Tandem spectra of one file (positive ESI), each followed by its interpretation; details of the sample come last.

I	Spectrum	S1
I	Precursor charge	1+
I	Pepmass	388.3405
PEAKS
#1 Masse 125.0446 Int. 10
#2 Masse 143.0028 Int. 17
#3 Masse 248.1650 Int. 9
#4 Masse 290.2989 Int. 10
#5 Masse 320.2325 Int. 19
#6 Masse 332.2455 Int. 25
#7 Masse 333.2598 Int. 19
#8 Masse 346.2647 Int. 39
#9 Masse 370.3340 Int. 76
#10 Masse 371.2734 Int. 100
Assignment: Tentative composition C22H46NO4+. Eluted at 34.5 min.

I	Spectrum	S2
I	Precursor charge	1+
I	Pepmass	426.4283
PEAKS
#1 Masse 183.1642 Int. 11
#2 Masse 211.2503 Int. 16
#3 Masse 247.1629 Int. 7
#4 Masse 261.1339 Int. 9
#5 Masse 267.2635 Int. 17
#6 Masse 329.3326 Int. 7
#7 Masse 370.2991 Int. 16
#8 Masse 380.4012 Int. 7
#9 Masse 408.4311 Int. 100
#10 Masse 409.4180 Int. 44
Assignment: Ion formula C27H56NO2+; adduct and structure open. A better scan would help confirm this. Some main peaks are unassigned, so the spectrum may be mixed. Eluted at 37.2 min.

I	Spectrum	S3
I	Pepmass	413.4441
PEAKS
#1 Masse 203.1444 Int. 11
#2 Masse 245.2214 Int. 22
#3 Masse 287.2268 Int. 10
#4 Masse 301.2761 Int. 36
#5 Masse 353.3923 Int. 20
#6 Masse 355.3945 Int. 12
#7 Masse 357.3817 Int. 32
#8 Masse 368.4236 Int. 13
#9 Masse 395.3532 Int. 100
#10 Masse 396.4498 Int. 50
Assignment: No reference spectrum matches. No confident formula. Mass differences fit CH3NO to 368.4236, C4H8 to 357.3817. Eluted at 39.3 min.

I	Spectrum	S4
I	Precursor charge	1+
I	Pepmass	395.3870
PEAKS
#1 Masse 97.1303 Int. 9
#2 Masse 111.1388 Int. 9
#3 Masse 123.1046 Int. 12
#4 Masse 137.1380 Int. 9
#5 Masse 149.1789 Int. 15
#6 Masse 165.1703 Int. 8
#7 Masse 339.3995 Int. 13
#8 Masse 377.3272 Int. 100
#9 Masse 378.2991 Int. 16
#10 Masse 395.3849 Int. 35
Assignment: Ion formula C26H51O2+; adduct and structure open. A better scan would help confirm this. Some main peaks are unassigned, so the spectrum may be mixed. Eluted at 42.4 min.

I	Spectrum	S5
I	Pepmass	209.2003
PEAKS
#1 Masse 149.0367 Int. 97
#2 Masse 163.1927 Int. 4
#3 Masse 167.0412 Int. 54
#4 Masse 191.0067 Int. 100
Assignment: Ion formula C13H25N2+; adduct and structure open. A better scan would help confirm this. Some main peaks are unassigned, so the spectrum may be mixed. Eluted at 45.8 min.

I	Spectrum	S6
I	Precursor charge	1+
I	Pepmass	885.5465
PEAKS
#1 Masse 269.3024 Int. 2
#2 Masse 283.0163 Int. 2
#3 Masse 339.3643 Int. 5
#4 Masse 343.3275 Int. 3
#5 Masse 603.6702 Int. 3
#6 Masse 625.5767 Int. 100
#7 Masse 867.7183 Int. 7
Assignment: Tentative composition C47H82O13P+. A better scan would help confirm this. Eluted at 47.5 min.

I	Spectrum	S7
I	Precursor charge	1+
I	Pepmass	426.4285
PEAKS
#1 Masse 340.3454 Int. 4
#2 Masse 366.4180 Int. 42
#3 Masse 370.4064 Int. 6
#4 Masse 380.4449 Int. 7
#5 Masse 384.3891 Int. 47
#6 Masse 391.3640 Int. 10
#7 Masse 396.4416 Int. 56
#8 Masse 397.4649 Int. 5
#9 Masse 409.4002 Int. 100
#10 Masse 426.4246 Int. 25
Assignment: Tentative composition C27H56NO2+. Some main peaks are unassigned, so the spectrum may be mixed. Eluted at 49.8 min.

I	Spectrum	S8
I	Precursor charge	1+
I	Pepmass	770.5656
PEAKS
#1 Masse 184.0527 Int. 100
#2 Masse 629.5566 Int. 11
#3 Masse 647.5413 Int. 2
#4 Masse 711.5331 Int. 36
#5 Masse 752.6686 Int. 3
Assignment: Tentative composition C43H81NO8P+. Eluted at 53.4 min.

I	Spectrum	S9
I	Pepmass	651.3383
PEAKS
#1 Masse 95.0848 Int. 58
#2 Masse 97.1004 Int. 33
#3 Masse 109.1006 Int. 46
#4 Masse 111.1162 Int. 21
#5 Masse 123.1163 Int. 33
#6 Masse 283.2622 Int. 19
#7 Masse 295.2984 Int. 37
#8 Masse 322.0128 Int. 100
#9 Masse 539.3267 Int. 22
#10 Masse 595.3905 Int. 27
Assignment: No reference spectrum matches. No confident formula. By mass alone: 123.1163 C9H15+, 111.1162 C8H15+, 109.1006 C8H13+, 97.1004 C7H13+, 95.0848 C7H11+. Eluted at 54.1 min.

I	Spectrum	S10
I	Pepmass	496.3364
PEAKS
#1 Masse 104.1168 Int. 2
#2 Masse 184.1204 Int. 14
#3 Masse 384.2615 Int. 4
#4 Masse 439.2440 Int. 15
#5 Masse 440.2738 Int. 100 = C20H43NO7P+ loss of C4H8
#6 Masse 441.2992 Int. 9
#7 Masse 477.7543 Int. 3
#8 Masse 478.4583 Int. 47
#9 Masse 479.5752 Int. 10
Assignment: Ion formula C24H51NO7P+; adduct and structure open. Likely class: Glycerophospholipids. A better scan would help confirm this. (p = 0.98). Eluted at 56.1 min.

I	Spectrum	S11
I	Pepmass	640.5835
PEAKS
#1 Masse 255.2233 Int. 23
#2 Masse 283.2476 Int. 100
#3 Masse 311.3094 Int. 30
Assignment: Tentative composition C39H78NO5+. Some main peaks are unassigned, so the spectrum may be mixed. Eluted at 56.5 min.

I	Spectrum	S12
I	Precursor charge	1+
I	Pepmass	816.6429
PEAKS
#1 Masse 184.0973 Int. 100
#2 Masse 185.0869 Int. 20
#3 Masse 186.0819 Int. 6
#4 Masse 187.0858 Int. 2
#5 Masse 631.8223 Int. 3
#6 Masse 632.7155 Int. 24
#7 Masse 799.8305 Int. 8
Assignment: Tentative composition C46H91NO8P+. Eluted at 61.6 min.

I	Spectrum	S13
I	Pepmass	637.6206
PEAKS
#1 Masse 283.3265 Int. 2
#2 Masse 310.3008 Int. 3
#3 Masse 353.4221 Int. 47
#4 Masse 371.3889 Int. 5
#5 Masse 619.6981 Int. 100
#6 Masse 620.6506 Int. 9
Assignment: Ion formula C40H81N2O3+; adduct and structure open. A better scan would help confirm this. Some main peaks are unassigned, so the spectrum may be mixed. Eluted at 62.6 min.

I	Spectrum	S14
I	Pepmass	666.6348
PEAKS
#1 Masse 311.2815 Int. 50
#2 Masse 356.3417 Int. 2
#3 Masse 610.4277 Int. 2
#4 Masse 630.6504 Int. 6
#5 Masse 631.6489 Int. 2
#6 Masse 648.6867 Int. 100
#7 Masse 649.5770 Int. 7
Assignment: Tentative composition C42H84NO4+. Some main peaks are unassigned, so the spectrum may be mixed. Eluted at 63.8 min.

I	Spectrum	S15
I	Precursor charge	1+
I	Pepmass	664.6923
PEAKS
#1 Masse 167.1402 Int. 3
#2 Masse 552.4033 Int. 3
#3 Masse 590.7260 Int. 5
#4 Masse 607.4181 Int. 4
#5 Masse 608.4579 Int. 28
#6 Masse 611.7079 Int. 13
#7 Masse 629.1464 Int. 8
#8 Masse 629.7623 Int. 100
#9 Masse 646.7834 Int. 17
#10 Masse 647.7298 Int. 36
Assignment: Ion formula C44H90NO2+; adduct and structure open. A better scan would help confirm this. Some main peaks are unassigned, so the spectrum may be mixed. Eluted at 69.0 min.

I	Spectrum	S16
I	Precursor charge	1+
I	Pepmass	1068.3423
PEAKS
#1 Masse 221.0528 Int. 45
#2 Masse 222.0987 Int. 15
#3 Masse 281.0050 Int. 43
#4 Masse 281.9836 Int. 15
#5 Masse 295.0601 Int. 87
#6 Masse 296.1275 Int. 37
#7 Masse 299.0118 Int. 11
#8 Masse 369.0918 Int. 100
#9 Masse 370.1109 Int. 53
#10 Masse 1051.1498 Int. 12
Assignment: Likely siloxane background ion. A better scan would help confirm this. (p = 0.93). Eluted at 69.7 min.

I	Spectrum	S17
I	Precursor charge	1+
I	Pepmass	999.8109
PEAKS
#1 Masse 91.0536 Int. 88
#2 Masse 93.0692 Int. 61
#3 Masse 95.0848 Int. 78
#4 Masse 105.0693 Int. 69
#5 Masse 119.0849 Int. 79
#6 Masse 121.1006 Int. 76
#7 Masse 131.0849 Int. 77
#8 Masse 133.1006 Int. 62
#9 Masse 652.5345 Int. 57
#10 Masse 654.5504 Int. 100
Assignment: Tentative composition C65H108NO6+. What was isolated is the M+1 isotope of that ion. (p = 0.83). Eluted at 70.8 min.

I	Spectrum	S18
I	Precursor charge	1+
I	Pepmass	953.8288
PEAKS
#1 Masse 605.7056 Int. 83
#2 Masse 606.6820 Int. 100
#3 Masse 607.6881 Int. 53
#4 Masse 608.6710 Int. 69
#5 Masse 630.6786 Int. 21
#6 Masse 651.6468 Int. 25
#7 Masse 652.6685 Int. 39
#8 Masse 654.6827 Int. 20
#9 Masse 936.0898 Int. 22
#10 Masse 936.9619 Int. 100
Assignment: Tentative composition C61H110NO6+. What was isolated is the M+1 isotope of that ion. Eluted at 72.4 min.

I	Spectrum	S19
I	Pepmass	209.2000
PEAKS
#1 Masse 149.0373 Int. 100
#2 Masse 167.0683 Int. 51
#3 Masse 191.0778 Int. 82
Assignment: Likely siloxane background ion. A better scan would help confirm this. (p = 0.93). Eluted at 82.5 min.

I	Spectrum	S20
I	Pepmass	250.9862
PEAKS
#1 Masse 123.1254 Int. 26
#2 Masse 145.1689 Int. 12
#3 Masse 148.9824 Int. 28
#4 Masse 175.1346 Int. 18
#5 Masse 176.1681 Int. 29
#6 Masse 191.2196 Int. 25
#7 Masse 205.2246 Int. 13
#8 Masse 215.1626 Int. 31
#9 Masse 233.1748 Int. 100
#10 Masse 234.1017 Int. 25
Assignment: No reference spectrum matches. No confident formula. Eluted at 85.3 min.

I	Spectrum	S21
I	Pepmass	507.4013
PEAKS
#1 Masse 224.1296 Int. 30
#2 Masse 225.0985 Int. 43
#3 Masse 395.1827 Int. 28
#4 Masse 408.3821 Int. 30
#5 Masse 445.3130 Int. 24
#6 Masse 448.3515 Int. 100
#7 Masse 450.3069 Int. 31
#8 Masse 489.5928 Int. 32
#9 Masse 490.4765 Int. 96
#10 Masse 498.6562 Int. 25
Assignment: Tentative composition C31H55O5+. Eluted at 85.9 min.

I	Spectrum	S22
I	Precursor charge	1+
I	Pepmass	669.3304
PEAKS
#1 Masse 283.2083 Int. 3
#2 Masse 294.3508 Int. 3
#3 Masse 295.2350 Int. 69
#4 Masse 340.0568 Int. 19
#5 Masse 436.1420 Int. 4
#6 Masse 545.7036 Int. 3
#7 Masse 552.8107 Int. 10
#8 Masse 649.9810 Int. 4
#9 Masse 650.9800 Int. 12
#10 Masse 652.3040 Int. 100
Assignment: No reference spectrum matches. Formula candidates: C34H50N2NaO10+, score 0.11. Mass differences fit NH3 to 652.3040. Eluted at 87.4 min.

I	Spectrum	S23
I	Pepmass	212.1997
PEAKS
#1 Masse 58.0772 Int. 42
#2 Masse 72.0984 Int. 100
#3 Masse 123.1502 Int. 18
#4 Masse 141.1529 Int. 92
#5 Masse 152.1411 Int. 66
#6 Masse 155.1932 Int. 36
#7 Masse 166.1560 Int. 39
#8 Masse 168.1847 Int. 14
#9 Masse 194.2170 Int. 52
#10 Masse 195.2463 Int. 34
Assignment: Tentative composition C13H26NO+. A better scan would help confirm this. Some main peaks are unassigned, so the spectrum may be mixed. Eluted at 90.1 min.

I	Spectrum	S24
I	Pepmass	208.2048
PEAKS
#1 Masse 100.1115 Int. 1 = C6H14N+
#2 Masse 195.9532 Int. 1
#3 Masse 208.2050 Int. 100 = precursor
Assignment: Ion formula C14H26N+; adduct and structure open. A better scan would help confirm this. (p = 0.96). Eluted at 90.1 min.

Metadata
Organism: Homo sapiens
MS platform: LTQ Orbitrap Velos
Extract: MPLEx chloroform phase (lipids)
Method: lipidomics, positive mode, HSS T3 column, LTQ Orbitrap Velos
Time: 36 h
Material: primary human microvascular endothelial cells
Treatment: icMERS-CoV infection
Study: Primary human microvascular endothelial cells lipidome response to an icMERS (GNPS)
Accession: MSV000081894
